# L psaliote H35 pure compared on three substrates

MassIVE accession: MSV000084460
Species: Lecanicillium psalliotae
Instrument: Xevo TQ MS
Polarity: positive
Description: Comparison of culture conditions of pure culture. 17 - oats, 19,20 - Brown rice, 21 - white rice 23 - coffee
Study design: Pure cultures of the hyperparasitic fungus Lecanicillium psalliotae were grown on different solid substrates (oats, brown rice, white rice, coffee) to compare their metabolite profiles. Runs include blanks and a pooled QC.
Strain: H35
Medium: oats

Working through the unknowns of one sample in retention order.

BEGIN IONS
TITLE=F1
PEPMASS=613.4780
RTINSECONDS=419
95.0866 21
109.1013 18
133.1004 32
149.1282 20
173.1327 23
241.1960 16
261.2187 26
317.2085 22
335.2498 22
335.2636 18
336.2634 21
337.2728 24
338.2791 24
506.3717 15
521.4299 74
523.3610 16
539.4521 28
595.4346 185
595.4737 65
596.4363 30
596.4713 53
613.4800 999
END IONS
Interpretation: Fragments with one fitting formula: 173.1327 C13H17+, 149.1282 C6H17N2O2+, 109.1013 C8H13+. No formula scored well. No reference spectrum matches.

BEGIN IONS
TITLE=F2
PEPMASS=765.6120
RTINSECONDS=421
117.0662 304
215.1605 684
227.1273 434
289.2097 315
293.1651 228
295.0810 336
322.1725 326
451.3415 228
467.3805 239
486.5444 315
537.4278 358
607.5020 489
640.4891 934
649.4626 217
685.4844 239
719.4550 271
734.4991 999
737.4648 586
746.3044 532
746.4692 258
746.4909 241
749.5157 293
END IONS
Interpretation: Tentative composition C41H86N2O8P+.

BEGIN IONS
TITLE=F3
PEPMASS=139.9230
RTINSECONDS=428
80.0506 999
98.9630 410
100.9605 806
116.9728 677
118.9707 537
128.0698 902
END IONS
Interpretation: Likely inorganic or metal-containing ion. Confidence 0.65.

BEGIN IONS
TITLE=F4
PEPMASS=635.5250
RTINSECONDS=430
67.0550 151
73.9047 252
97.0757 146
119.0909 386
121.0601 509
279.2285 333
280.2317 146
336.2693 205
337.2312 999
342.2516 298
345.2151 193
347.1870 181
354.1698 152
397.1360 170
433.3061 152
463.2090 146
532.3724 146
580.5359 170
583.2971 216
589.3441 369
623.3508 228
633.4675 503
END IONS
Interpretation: Fragments with one fitting formula: 97.0757 C5H9N2+, 67.0550 C5H7+. No formula scored well. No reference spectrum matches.

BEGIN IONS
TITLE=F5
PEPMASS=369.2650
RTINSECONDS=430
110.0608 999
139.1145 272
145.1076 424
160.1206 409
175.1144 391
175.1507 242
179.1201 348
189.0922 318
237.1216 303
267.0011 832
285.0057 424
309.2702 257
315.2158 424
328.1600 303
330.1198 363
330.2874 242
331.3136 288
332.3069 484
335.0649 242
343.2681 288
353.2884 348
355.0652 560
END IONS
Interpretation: Likely siloxane background ion. A better scan would help confirm this. Confidence 0.93.

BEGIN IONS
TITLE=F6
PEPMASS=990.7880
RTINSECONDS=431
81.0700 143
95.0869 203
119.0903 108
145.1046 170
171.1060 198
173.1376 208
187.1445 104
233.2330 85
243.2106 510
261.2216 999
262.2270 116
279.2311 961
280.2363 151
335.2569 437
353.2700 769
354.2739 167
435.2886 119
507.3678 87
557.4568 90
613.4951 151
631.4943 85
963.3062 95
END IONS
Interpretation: Fragments with one fitting formula: 81.0700 C6H9+. No formula scored well. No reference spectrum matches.

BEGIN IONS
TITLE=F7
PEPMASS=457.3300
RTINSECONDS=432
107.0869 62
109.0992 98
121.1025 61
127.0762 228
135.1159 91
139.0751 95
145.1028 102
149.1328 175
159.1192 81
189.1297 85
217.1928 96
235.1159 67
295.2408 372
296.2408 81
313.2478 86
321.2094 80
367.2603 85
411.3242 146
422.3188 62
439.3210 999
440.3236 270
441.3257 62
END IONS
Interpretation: Tentative composition C27H46NaO4+. Confidence 0.65.
Assigned peaks: m/z 439.3210 C27H44NaO3+ (H2O lost); m/z 411.3242 C26H44NaO2+ (CH2O2 lost); m/z 367.2603 C23H36NaO2+ (C4H10O2 lost); m/z 149.1328 C11H17+; m/z 139.0751 C8H11O2+; m/z 127.0762 C7H11O2+

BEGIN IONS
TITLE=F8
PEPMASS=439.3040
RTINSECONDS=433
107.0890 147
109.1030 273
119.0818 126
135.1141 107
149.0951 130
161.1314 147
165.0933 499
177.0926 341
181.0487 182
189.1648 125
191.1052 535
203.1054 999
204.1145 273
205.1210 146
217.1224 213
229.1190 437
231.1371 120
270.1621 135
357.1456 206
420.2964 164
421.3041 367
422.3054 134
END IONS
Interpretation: Fragments with one fitting formula: 119.0818 C4H11N2O2+. No formula scored well. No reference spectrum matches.

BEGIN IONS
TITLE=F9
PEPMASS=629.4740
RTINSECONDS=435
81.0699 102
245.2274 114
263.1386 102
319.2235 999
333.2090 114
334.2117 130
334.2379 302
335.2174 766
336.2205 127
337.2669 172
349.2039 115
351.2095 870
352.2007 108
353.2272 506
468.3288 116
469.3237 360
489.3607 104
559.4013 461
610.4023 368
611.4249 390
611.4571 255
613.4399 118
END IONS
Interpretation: Fragments with one fitting formula: 81.0699 C6H9+. No formula scored well. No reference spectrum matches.

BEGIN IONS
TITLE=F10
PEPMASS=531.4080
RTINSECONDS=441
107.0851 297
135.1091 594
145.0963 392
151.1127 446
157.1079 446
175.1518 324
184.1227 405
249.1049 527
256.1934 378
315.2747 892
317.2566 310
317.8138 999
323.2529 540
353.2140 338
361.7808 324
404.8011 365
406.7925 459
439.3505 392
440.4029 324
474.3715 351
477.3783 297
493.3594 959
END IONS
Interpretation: Fragments with one fitting formula: 151.1127 C10H15O+, 107.0851 C8H11+. No formula scored well. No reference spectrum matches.

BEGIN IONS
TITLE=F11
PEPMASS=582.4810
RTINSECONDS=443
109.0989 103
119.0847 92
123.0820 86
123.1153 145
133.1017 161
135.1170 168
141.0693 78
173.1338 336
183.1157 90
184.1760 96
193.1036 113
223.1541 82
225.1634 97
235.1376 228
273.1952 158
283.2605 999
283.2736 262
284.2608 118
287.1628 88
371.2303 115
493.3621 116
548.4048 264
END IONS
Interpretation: Fragments with one fitting formula: 135.1170 C10H15+, 133.1017 C10H13+. No formula scored well. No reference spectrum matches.

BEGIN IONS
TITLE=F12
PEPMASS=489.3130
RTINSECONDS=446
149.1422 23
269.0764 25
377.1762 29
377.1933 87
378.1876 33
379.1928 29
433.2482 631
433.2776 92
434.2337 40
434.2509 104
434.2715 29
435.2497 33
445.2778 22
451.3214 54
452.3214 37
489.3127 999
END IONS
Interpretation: Ion formula C29H46O4P+; adduct and structure open. A better scan would help confirm this.

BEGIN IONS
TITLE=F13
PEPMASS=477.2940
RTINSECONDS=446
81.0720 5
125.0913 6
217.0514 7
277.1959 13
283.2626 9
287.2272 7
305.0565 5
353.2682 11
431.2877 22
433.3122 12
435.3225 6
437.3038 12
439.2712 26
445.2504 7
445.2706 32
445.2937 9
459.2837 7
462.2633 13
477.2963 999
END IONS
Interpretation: Neutral losses: H2O to 459.2837, CH2O2 to 431.2877. No formula scored well. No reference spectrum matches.

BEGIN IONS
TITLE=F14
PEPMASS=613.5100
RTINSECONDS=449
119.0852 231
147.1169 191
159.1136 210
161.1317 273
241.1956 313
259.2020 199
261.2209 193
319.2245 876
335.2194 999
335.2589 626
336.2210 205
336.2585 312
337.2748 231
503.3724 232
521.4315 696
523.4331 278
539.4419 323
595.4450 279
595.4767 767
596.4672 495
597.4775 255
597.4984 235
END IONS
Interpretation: Fragments with one fitting formula: 159.1136 C7H15N2O2+, 147.1169 C11H15+, 119.0852 C9H11+. No formula scored well. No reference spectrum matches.

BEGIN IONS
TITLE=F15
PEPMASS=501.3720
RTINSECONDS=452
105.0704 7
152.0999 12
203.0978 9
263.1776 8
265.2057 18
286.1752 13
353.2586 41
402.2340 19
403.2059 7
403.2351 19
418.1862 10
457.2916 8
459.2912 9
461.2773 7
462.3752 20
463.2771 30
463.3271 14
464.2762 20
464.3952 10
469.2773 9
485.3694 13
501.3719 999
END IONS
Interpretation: Fragments with one fitting formula: 105.0704 C8H9+. No formula scored well. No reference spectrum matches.

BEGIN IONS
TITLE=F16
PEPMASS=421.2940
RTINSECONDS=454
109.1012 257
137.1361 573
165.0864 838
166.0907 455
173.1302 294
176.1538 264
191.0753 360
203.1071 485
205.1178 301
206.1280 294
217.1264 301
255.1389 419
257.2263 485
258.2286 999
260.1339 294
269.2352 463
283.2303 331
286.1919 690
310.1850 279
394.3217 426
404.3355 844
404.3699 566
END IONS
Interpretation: Fragments with one fitting formula: 109.1012 C8H13+. No formula scored well. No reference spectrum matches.

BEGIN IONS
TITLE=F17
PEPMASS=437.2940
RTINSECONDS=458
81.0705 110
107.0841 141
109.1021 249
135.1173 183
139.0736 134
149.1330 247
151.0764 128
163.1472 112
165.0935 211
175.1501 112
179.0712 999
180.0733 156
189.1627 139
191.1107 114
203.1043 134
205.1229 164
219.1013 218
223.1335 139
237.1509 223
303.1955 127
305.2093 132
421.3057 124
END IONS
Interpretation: Fragments with one fitting formula: 151.0764 C9H11O2+, 149.1330 C11H17+, 135.1173 C10H15+, 109.1021 C8H13+, 81.0705 C6H9+. No formula scored well. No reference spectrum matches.

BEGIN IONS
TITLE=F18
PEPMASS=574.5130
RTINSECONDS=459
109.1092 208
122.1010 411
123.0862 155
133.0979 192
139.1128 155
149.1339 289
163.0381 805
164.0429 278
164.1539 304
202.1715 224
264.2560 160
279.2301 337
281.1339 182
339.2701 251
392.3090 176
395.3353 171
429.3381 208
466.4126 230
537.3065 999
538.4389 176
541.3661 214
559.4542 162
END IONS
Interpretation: Fragments with one fitting formula: 139.1128 C9H15O+, 133.0979 C5H13N2O2+. No formula scored well. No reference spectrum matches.

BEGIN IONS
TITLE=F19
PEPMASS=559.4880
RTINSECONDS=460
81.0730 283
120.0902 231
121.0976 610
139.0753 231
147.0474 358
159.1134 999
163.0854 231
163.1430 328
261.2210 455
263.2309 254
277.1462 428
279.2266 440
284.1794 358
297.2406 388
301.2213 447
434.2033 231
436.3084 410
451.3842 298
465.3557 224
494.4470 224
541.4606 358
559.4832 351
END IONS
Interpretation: Fragments with one fitting formula: 159.1134 C7H15N2O2+, 121.0976 C4H13N2O2+. No formula scored well. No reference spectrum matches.

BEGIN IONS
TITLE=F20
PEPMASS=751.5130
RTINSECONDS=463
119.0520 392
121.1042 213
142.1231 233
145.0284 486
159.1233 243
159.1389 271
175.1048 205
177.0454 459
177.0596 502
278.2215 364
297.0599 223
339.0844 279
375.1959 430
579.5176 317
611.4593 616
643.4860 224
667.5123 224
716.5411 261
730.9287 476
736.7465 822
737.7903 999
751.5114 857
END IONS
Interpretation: Fragments with one fitting formula: 159.1389 C9H19O2+, 142.1231 C8H16NO+. No formula scored well. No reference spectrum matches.

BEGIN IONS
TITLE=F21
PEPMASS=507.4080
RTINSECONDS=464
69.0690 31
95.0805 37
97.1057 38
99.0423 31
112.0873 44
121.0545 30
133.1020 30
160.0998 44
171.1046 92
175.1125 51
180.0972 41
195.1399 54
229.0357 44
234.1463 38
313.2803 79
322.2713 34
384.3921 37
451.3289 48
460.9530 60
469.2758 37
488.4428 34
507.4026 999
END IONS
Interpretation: Fragments with one fitting formula: 133.1020 C10H13+, 112.0873 C5H10N3+. No formula scored well. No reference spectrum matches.

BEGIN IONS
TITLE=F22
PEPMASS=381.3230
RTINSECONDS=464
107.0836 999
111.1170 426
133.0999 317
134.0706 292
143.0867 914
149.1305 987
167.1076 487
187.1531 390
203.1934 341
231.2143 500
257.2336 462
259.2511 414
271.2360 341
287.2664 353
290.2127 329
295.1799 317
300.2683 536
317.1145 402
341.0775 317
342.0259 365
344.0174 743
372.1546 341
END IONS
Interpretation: Fragments with one fitting formula: 167.1076 C10H15O2+, 111.1170 C8H15+. No formula scored well. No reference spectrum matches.
